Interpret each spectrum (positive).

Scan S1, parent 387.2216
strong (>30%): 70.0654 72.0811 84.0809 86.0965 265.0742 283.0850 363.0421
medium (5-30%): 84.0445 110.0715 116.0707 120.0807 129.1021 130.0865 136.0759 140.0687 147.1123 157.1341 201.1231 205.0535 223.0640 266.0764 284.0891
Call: Low-mass fragments fit 157.1341 C8H17N2O+, 147.1123 C6H15N2O2+, 120.0807 C8H10N+, 116.0707 C5H10NO2+, 86.0965 C5H12N+, 84.0809 C5H10N+, 84.0445 C4H6NO+, 72.0811 C4H10N+, 70.0654 C4H8N+. Formula: undetermined. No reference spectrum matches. Elutes at 1.8 min.

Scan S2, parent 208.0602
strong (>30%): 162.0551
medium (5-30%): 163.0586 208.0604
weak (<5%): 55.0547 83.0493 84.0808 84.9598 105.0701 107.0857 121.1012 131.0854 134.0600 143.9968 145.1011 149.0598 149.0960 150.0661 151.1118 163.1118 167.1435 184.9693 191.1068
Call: Likely formula C10H9NO4 ([M+H]+, ion C10H10NO4+). (p = 0.89). Elutes at 1.8 min.
Peak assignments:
  162.0551 C9H8NO2+ (loss of CH2O2)
  208.0604 C10H10NO4+ (precursor)

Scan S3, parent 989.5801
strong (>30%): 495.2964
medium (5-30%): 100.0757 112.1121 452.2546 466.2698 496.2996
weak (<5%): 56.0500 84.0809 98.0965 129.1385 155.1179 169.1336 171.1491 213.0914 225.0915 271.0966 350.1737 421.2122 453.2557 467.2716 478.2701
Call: Ion formula probably C56H77N8O8+. (p = 0.69). Elutes at 2.0 min.
Peak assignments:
  100.0757 C5H10NO+
  112.1121 C7H14N+
  155.1179 C8H15N2O+

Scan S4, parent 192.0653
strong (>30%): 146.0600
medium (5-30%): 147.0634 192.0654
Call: Tentatively 5-hydroxyindole-3-acetic acid, O=C(O)Cc1c[nH]c2ccc(O)cc12 (C10H9NO3, [M+H]+). (p = 0.52). Elutes at 2.0 min.
Peak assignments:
  146.0600 C9H8NO+ (loss of CH2O2)
  192.0654 C10H10NO3+ (precursor)
Candidates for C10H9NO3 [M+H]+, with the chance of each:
  5-hydroxyindole-3-acetic acid, O=C(O)Cc1c[nH]c2ccc(O)cc12 52%
  (2-oxo-2,3-dihydro-1H-indol-3-yl)acetic acid, O=C(O)CC1C(O)=Nc2ccccc21 4%
  not listed 44%

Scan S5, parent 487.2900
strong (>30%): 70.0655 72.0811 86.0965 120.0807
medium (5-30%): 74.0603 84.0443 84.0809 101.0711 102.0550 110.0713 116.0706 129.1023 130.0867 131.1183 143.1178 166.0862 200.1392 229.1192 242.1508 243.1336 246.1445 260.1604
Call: Low-mass fragments fit 120.0807 C8H10N+, 116.0706 C5H10NO2+, 102.0550 C4H8NO2+, 101.0711 C4H9N2O+, 86.0965 C5H12N+, 84.0809 C5H10N+, 84.0443 C4H6NO+, 74.0603 C3H8NO+, 72.0811 C4H10N+, 70.0655 C4H8N+. Formula: undetermined. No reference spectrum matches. Elutes at 1.9 min.

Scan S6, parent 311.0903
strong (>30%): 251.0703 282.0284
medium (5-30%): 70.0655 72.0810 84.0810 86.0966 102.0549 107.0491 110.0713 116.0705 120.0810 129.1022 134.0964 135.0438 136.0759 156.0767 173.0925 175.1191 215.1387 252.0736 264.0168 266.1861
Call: Mass differences fit C2H4O2 to 251.0703. Low-mass fragments fit 134.0964 C9H12N+, 120.0810 C8H10N+, 116.0705 C5H10NO2+, 102.0549 C4H8NO2+, 86.0966 C5H12N+, 84.0810 C5H10N+, 72.0810 C4H10N+, 70.0655 C4H8N+. Formula: undetermined. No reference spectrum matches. Elutes at 1.5 min.

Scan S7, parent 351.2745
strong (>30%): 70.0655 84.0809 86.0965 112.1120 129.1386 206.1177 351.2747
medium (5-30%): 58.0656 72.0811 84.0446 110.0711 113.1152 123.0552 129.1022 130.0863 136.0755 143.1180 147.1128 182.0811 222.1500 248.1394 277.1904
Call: Ion formula probably C19H35N4O2+. This scan alone may not settle the call. (p = 0.70). Elutes at 1.7 min.
Peak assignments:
  58.0656 C3H8N+
  70.0655 C4H8N+
  72.0811 C4H10N+
  84.0446 C4H6NO+
  84.0809 C5H10N+
  86.0965 C5H12N+
  110.0711 C5H8N3+
  112.1120 C7H14N+
  123.0552 C6H7N2O+
  129.1022 C6H13N2O+
  129.1386 C7H17N2+
  130.0863 C6H12NO2+
  136.0755 C8H10NO+
  143.1180 C7H15N2O+
  147.1128 C6H15N2O2+
  206.1177 C12H16NO2+
  222.1500 C13H20NO2+
  277.1904 C16H25N2O2+ (loss of C3H10N2)
  351.2747 C19H35N4O2+ (precursor)
Candidates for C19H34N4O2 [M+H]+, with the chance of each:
  NCCCNCCCCNCCCNC(=O)CCc1ccc(O)cc1 26%
  COc1ccc(CC(=O)NCCCNCCCCNCCCN)cc1 5%
  not listed 69%

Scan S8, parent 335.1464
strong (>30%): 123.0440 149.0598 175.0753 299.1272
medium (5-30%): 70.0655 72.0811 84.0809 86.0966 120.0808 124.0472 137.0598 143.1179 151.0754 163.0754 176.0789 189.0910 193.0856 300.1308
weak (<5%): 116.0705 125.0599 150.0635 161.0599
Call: Mass differences fit 2 H2O to 299.1272. Low-mass fragments fit 120.0808 C8H10N+, 86.0966 C5H12N+, 84.0809 C5H10N+, 72.0811 C4H10N+, 70.0655 C4H8N+. Formula: undetermined. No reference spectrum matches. Elutes at 2.0 min.

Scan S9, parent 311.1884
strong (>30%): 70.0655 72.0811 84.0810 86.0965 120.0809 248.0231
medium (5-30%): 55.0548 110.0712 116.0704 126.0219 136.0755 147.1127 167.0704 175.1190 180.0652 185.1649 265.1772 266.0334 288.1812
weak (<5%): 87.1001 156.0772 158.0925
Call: Low-mass fragments fit 120.0809 C8H10N+, 86.0965 C5H12N+, 84.0810 C5H10N+, 72.0811 C4H10N+, 70.0655 C4H8N+, 55.0548 C4H7+. Ranked ion formulas (unconfirmed): C16H28N2O2P+, score 0.16. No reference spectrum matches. Elutes at 2.0 min.

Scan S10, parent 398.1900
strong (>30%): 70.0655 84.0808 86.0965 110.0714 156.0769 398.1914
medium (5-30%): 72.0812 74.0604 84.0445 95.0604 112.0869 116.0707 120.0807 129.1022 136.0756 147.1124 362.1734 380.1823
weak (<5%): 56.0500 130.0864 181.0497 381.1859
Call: Ion formula probably C18H28N3O7+. (p = 0.54). Elutes at 1.7 min.
Peak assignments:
  56.0500 C3H6N+
  70.0655 C4H8N+
  72.0812 C4H10N+
  74.0604 C3H8NO+
  84.0445 C4H6NO+
  84.0808 C5H10N+
  86.0965 C5H12N+
  95.0604 C5H7N2+
  110.0714 C5H8N3+
  112.0869 C5H10N3+
  116.0707 C5H10NO2+
  120.0807 C8H10N+
  129.1022 C6H13N2O+
  130.0864 C6H12NO2+
  136.0756 C8H10NO+
  147.1124 C6H15N2O2+
  156.0769 C6H10N3O2+
  181.0497 C9H9O4+
  362.1734 C18H24N3O5+ (loss of 2 H2O)
  380.1823 C18H26N3O6+ (loss of H2O)
  398.1914 C18H28N3O7+ (precursor)

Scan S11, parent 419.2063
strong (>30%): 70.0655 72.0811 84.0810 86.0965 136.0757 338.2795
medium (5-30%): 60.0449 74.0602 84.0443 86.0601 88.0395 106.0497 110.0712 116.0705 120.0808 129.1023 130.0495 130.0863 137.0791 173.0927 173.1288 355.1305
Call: Low-mass fragments fit 130.0495 C5H8NO3+, 120.0808 C8H10N+, 116.0705 C5H10NO2+, 106.0497 C3H8NO3+, 88.0395 C3H6NO2+, 86.0965 C5H12N+, 86.0601 C4H8NO+, 84.0810 C5H10N+, 84.0443 C4H6NO+, 74.0602 C3H8NO+, 72.0811 C4H10N+, 70.0655 C4H8N+, 60.0449 C2H6NO+. Formula: undetermined. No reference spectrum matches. Elutes at 1.7 min.

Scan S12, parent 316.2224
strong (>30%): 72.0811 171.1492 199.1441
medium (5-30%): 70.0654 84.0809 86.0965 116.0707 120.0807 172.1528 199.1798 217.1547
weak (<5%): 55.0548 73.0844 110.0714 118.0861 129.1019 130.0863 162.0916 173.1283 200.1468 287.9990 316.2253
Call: Likely CC(C)C(N)C(=O)NC(C(=O)NC(C(=O)O)C(C)C)C(C)C or a close isomer (C15H29N3O4, [M+H]+). Class: Polypeptides. (p = 0.71). Elutes at 1.6 min.
Peak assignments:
  70.0654 C4H8N+
  72.0811 C4H10N+
  84.0809 C5H10N+
  86.0965 C5H12N+
  116.0707 C5H10NO2+
  120.0807 C8H10N+
  171.1492 C9H19N2O+
  199.1441 C10H19N2O2+
  199.1798 C11H23N2O+
  217.1547 C10H21N2O3+ (loss of C5H9NO)
  316.2253 C15H30N3O4+ (precursor)
Candidates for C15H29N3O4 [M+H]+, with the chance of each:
  CC(C)C(N)C(=O)NC(C(=O)NC(C(=O)O)C(C)C)C(C)C 71%
  not listed 29%

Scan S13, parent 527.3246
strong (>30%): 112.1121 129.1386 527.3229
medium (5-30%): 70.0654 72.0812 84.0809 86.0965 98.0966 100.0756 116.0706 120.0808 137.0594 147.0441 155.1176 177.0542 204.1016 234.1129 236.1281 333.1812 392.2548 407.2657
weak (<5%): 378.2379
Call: Ion formula probably C29H43N4O5+. (p = 0.53). Elutes at 1.8 min.
Peak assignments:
  70.0654 C4H8N+
  72.0812 C4H10N+
  84.0809 C5H10N+
  86.0965 C5H12N+
  98.0966 C6H12N+
  100.0756 C5H10NO+
  112.1121 C7H14N+
  116.0706 C5H10NO2+
  120.0808 C8H10N+
  129.1386 C7H17N2+
  137.0594 C8H9O2+
  147.0441 C9H7O2+
  155.1176 C8H15N2O+
  177.0542 C10H9O3+
  204.1016 C12H14NO2+
  234.1129 C13H16NO3+
  236.1281 C13H18NO3+
  333.1812 C18H25N2O4+
  378.2379 C20H32N3O4+
  392.2548 C21H34N3O4+
  407.2657 C21H35N4O4+
  527.3229 C29H43N4O5+ (precursor)

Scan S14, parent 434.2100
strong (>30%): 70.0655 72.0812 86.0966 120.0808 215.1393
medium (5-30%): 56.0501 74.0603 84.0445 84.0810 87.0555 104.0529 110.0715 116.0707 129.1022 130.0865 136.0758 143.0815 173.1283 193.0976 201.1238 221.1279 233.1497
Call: Low-mass fragments fit 120.0808 C8H10N+, 116.0707 C5H10NO2+, 87.0555 C3H7N2O+, 86.0966 C5H12N+, 84.0810 C5H10N+, 84.0445 C4H6NO+, 74.0603 C3H8NO+, 72.0812 C4H10N+, 70.0655 C4H8N+, 56.0501 C3H6N+. Ranked ion formulas (unconfirmed): C22H32N3O4S+, score 0.14. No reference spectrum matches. Elutes at 1.9 min.

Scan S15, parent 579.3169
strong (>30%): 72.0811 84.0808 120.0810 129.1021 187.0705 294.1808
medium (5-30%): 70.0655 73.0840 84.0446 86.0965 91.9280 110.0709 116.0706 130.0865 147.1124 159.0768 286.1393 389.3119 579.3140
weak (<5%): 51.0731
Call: Low-mass fragments fit 147.1124 C6H15N2O2+, 120.0810 C8H10N+, 116.0706 C5H10NO2+, 86.0965 C5H12N+, 84.0808 C5H10N+, 84.0446 C4H6NO+, 72.0811 C4H10N+, 70.0655 C4H8N+. Formula: undetermined. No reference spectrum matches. Elutes at 1.6 min.

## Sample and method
Species: Mus musculus
Acquired on: Q Exactive
Preparation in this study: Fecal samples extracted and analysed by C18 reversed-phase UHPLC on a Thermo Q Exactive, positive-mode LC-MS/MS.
Sample: treatment: sleep disruption; strain: C57BL/6N; method: C18 RP UHPLC, Q Exactive, positive mode; latitude and longitude as deposited: 42.06 N, 87.67 W; material: feces; medium: regular chow diet; time: day 2 of sleep disruption
Project: ONR MouseStudy
